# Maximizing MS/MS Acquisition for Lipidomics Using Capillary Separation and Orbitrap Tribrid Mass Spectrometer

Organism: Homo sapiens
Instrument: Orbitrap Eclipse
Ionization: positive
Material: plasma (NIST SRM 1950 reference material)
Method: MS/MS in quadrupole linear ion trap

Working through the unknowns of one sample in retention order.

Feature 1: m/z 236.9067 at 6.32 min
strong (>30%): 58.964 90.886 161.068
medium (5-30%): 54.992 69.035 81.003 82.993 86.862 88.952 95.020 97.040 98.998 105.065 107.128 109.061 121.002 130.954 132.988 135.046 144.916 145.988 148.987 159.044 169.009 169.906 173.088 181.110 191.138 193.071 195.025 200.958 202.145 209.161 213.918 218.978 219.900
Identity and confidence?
Unassigned.

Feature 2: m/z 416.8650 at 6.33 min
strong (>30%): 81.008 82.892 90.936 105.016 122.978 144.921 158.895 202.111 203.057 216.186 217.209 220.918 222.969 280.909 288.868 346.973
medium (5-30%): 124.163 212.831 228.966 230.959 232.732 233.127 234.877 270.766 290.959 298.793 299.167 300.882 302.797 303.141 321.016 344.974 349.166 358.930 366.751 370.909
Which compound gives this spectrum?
Likely inorganic or metal-containing ion. Estimated probability 0.65.

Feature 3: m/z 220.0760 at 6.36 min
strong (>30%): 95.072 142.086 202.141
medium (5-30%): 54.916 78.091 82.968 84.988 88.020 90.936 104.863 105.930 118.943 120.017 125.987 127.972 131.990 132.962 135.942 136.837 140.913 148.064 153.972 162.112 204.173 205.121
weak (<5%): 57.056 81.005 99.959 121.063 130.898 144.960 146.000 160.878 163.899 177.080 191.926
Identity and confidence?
No confident match or formula.

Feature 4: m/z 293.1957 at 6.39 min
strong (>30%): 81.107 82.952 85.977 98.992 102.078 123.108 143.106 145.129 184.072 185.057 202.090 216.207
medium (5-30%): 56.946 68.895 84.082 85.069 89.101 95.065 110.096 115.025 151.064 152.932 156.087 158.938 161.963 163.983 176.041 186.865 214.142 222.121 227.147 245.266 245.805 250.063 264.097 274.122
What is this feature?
Not annotated.

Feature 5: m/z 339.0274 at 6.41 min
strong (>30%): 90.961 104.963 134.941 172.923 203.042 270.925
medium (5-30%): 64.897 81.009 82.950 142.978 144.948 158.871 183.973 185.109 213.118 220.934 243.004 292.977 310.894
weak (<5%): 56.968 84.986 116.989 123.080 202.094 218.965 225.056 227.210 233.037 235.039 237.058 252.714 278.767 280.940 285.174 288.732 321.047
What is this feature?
Likely inorganic or metal-containing ion. Estimated probability 0.65.

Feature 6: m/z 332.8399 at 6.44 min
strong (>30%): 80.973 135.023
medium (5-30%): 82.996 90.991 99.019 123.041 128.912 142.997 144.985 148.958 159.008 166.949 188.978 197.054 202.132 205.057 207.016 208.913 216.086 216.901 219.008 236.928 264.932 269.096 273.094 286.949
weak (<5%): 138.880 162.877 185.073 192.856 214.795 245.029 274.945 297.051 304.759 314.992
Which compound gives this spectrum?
No confident match or formula.

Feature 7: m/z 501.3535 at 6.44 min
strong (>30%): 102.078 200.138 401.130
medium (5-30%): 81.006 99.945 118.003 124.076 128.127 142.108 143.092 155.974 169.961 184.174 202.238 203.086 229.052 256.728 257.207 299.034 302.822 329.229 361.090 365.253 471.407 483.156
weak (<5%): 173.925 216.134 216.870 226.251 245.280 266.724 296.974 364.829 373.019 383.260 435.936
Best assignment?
Not annotated.

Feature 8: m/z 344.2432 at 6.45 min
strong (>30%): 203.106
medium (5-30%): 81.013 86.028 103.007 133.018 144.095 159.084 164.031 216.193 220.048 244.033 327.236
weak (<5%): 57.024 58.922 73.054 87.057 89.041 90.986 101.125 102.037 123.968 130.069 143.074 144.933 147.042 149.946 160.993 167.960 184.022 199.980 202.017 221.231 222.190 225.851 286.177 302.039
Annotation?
Ion formula probably C18H34NO5+. Much of the strong signal is not assigned to this ion.

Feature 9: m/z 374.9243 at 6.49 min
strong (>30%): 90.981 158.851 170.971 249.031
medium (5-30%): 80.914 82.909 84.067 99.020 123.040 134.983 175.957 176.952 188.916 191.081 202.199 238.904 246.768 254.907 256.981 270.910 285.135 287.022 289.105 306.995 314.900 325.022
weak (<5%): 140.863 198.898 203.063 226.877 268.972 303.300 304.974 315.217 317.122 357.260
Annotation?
Likely inorganic or metal-containing ion. Estimated probability 0.65.

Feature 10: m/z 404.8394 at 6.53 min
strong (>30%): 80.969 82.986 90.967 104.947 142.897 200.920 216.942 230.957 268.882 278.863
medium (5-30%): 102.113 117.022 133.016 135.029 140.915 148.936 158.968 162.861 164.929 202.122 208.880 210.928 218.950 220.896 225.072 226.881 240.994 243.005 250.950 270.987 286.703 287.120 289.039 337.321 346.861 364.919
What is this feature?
Likely inorganic or metal-containing ion. Estimated probability 0.65.

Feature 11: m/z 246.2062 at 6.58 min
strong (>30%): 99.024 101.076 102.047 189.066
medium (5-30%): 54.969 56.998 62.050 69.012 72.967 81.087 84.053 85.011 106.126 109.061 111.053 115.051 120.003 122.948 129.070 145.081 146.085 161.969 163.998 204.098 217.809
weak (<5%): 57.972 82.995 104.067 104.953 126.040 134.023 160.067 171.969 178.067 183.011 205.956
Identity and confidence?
Ion formula probably C13H28NO3+.

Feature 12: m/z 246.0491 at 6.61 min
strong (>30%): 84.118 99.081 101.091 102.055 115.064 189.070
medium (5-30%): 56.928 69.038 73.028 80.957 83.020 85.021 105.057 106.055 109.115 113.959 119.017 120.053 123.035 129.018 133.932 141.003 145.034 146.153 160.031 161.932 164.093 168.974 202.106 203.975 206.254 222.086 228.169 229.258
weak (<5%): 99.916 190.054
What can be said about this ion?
No confident match or formula.

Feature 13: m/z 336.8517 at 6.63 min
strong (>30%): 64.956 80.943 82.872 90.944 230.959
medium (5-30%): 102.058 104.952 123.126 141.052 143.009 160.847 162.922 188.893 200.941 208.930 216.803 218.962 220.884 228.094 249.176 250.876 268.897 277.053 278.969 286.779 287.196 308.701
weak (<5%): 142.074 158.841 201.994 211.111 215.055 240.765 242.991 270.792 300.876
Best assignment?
Likely inorganic or metal-containing ion. Estimated probability 0.65.

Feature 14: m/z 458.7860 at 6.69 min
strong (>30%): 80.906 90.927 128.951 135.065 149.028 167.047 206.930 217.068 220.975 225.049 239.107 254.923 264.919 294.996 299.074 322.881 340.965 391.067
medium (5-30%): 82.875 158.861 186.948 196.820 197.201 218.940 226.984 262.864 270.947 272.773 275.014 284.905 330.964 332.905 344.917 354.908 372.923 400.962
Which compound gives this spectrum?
Likely inorganic or metal-containing ion. Estimated probability 0.65.

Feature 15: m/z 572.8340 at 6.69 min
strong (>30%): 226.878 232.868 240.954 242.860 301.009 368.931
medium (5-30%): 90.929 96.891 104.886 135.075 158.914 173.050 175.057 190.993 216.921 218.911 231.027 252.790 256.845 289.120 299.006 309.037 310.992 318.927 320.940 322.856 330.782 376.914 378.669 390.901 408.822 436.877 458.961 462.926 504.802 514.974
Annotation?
Likely inorganic or metal-containing ion. Estimated probability 0.65.
